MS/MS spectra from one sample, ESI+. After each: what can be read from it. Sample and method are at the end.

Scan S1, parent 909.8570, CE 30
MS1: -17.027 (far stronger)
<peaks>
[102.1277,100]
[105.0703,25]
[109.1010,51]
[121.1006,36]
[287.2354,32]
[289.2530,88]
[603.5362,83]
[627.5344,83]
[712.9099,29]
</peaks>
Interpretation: Best ion formula, uncertain: C56H113N2O6+. This ion alone may not settle the call. Eluted at 1259 s.

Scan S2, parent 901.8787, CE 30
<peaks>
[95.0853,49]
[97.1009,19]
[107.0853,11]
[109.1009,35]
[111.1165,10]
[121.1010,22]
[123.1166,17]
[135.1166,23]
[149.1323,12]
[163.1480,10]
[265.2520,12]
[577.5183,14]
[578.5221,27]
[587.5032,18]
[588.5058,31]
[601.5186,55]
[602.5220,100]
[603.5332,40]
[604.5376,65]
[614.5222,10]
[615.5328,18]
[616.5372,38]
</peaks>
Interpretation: Fragments with one fitting formula: 163.1480 C12H19+, 149.1323 C11H17+, 135.1166 C10H15+, 123.1166 C9H15+, 121.1010 C9H13+, 111.1165 C8H15+, 109.1009 C8H13+, 107.0853 C8H11+, 97.1009 C7H13+, 95.0853 C7H11+. No formula scored well. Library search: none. The spectrum may be mixed. Eluted at 1259 s.

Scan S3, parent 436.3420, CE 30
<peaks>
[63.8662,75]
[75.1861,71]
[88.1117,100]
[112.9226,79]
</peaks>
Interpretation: Composition C26H46NO4+; not identified further. A better scan would help confirm this. Some main peaks are unassigned, so the spectrum may be mixed. Eluted at 1259 s.

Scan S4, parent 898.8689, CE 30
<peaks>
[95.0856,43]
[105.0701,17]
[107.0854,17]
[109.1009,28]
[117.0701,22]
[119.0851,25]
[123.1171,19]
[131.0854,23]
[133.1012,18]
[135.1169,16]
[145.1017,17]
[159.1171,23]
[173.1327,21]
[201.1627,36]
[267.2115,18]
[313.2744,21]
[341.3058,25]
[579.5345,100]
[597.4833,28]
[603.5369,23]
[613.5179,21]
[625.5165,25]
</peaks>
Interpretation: Fragments with one fitting formula: 135.1169 C10H15+, 133.1012 C10H13+, 131.0854 C10H11+, 119.0851 C9H11+, 117.0701 C9H9+, 109.1009 C8H13+, 107.0854 C8H11+, 105.0701 C8H9+, 95.0856 C7H11+. No formula scored well. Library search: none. The spectrum may be mixed. Eluted at 1259 s.

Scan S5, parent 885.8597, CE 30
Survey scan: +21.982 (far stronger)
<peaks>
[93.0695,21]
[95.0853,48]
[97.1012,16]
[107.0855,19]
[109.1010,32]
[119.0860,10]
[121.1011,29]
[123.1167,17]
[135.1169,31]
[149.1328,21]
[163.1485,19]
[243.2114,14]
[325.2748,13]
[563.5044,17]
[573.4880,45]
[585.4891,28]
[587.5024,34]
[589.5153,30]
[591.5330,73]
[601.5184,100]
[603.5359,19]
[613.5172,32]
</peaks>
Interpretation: Fragments with one fitting formula: 135.1169 C10H15+, 123.1167 C9H15+, 121.1011 C9H13+, 109.1010 C8H13+, 107.0855 C8H11+, 97.1012 C7H13+, 95.0853 C7H11+, 93.0695 C7H9+. No formula scored well. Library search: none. Eluted at 1260 s.

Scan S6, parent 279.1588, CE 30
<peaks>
[67.7018,20]
[74.1327,19]
[81.3262,18]
[149.0231,100] = C8H5O3+
[184.4691,18]
[205.9336,17]
</peaks>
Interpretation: Ion C16H23O4+, likely [M+H]+ of C16H22O4; structure open. Likely class: Benzene and substituted derivatives. A better scan would help confirm this. Eluted at 1260 s.
Chance of each structure for C16H22O4 [M+H]+: 0.29 Dibutyl phthalate, CCCCOC(=O)c1ccccc1C(=O)OCCCC; 0.15 Diisobutyl phthalate, CC(C)COC(=O)c1ccccc1C(=O)OCC(C)C; 0.04 Octyl hydrogen phthalate, CCCCCCCCOC(=O)c1ccccc1C(=O)O; 0.52 other

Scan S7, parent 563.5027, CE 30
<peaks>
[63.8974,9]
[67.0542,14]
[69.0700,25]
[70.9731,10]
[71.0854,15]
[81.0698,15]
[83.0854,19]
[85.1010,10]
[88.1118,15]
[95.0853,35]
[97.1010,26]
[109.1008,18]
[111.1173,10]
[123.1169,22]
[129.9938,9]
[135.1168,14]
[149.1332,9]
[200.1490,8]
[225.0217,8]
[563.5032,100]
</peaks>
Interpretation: Fragments with one fitting formula: 135.1168 C10H15+, 123.1169 C9H15+, 109.1008 C8H13+, 97.1010 C7H13+, 95.0853 C7H11+, 88.1118 C5H14N+, 85.1010 C6H13+, 83.0854 C6H11+, 81.0698 C6H9+, 71.0854 C5H11+, 69.0700 C5H9+, 67.0542 C5H7+. No formula scored well. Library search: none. Eluted at 1260 s.

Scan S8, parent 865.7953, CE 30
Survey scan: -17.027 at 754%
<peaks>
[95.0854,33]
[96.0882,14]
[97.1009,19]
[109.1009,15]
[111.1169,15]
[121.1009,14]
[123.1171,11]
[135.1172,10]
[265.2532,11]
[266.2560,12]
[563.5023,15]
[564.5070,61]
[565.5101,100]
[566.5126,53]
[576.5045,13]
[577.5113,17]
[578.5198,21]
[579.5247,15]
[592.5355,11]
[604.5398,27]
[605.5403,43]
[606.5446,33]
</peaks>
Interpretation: Composition C53H105N2O6+; not identified further. This ion alone may not settle the call. Eluted at 1260 s.

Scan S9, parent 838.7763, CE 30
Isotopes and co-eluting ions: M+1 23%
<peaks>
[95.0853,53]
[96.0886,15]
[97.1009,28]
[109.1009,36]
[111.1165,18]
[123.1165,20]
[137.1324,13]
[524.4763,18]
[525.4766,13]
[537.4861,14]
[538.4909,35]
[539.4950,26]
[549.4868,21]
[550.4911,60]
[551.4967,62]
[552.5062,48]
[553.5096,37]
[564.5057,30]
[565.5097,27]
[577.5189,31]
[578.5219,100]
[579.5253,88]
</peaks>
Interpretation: Composition C52H102NO6+; not identified further. What was isolated is the M+2 isotope of that ion. Eluted at 1261 s.

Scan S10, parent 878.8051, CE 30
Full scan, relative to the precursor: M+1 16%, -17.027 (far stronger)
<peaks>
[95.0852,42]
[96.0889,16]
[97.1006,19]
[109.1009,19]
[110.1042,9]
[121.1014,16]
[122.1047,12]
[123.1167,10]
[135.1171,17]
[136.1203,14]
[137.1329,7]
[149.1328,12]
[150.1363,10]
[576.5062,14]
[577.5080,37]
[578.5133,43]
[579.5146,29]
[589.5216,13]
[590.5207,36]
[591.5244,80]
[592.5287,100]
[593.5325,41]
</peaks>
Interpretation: Best ion formula, uncertain: C55H106NO6+. What was isolated is the M+2 isotope of that ion. Eluted at 1261 s.

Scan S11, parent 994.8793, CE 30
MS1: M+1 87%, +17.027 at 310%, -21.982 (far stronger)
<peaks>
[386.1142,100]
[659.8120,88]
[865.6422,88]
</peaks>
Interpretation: Best ion formula, uncertain: C64H116NO6+. Eluted at 1261 s.

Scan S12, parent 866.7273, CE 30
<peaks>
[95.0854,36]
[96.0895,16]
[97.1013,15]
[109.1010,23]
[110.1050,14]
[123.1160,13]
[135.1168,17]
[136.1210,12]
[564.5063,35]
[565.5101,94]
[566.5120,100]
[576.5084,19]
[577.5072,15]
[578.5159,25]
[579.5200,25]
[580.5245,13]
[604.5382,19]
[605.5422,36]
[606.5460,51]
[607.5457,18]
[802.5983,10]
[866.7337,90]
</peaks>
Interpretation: Best ion formula, uncertain: C54H98NaO6+. What was isolated is the M+1 isotope of that ion. The spectrum may be mixed. Eluted at 1261 s.

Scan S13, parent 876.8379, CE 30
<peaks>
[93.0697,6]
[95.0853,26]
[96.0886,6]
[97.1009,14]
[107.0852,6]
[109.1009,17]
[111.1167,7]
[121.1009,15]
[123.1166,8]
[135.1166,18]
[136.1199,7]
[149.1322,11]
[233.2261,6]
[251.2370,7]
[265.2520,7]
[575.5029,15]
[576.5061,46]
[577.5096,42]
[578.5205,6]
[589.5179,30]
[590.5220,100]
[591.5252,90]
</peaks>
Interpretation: Best ion formula, uncertain: C56H110NO5+. This ion alone may not settle the call. Eluted at 1261 s.

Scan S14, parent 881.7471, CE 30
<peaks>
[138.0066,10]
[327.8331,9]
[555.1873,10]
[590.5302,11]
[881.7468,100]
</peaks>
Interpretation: Best ion formula, uncertain: C55H100NaO6+. What was isolated is the M+2 isotope of that ion. The spectrum may be mixed. Eluted at 1261 s.

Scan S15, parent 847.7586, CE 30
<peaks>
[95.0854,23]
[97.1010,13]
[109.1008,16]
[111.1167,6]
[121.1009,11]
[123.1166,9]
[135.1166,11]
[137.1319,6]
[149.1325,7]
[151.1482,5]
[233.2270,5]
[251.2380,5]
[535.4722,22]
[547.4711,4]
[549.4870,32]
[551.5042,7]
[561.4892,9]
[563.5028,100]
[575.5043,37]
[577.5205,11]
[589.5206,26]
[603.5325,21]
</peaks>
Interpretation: Best ion formula, uncertain: C53H100NO6+. What was isolated is the M+1 isotope of that ion. Eluted at 1261 s.

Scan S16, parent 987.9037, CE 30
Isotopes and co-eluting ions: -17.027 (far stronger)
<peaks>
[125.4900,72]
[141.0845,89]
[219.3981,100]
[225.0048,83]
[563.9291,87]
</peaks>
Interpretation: Best ion formula, uncertain: C62H119N2O6+. This ion alone may not settle the call. Some main peaks are unassigned, so the spectrum may be mixed. Eluted at 1261 s.

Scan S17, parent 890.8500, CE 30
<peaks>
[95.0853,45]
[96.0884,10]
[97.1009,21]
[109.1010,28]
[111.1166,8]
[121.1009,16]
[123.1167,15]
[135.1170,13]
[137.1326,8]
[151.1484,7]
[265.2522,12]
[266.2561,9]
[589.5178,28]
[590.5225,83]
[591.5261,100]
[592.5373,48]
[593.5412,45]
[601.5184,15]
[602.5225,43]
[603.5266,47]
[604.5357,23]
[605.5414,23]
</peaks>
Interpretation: Fragments with one fitting formula: 137.1326 C10H17+, 135.1170 C10H15+, 123.1167 C9H15+, 121.1009 C9H13+, 111.1166 C8H15+, 109.1010 C8H13+, 97.1009 C7H13+, 95.0853 C7H11+. No formula scored well. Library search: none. Eluted at 1261 s.

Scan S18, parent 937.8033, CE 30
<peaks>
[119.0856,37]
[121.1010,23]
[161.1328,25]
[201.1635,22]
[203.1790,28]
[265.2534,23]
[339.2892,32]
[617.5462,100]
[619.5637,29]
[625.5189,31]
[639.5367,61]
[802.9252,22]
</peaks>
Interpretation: Best ion formula, uncertain: C60H106NO6+. What was isolated is the M+1 isotope of that ion. Eluted at 1261 s.

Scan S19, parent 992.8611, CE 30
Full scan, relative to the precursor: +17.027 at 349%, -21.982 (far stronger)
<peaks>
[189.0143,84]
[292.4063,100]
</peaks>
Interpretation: Best ion formula, uncertain: C64H114NO6+. A better scan would help confirm this. Some main peaks are unassigned, so the spectrum may be mixed. Eluted at 1261 s.

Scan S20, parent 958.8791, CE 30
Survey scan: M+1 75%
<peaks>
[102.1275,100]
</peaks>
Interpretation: Best ion formula, uncertain: C61H116NO6+. Eluted at 1262 s.

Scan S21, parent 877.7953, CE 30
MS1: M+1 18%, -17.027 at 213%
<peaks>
[95.0853,33] = C7H11+
[96.0887,10]
[97.1009,17] = C7H13+
[109.1009,15] = C8H13+
[110.1044,7]
[111.1164,9] = C8H15+
[121.1010,16] = C9H13+
[122.1041,8]
[123.1169,8] = C9H15+
[135.1167,19] = C10H15+
[136.1199,9]
[149.1325,10] = C11H17+
[251.2372,7] = C17H31O+
[563.4965,8]
[575.5046,6]
[576.5065,28]
[577.5110,49]
[578.5158,29]
[589.5179,19] = C38H69O4+
[590.5223,67]
[591.5258,100]
[592.5293,58] = C37H70NO4+
</peaks>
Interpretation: Composition C54H105N2O6+; not identified further. This ion alone may not settle the call. Eluted at 1262 s.

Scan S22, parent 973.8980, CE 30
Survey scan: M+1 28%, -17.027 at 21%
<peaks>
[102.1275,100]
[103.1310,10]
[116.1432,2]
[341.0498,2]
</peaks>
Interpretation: Best ion formula, uncertain: C62H118NO6+. What was isolated is the M+1 isotope of that ion. Eluted at 1262 s.

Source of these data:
Species: Caenorhabditis elegans
MS platform: Thermo Orbitrap ID-X Tribrid
Run details: time: day 1 adult; material: whole worms (day 1 adults); genotype: wild type; method: positive mode lipidomics, C18; medium: NGM plates with OP50, 51 mM NaCl; chromatography: Reversed phase; Thermo Accucore Vanquish C18+ UHPLC (100 x 2.1mm, 1.5um)
Title: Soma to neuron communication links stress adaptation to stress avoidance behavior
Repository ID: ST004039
